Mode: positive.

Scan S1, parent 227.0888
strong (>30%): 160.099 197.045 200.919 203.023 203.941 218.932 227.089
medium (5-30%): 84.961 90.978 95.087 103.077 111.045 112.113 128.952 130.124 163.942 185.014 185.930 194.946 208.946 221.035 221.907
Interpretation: Reads as inorganic or metal-containing ion. This scan alone may not settle the call. Estimated probability 0.78. Retention time: 1.4 min.

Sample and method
Sample origin: Homo sapiens
Acquired on: Q Exactive
Preparation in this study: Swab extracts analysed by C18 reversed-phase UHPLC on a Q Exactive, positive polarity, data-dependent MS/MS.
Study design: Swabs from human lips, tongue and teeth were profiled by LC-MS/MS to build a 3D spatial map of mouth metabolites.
Material: mouth swab
Method: C18 RP-UHPLC, Q Exactive, positive mode
Title: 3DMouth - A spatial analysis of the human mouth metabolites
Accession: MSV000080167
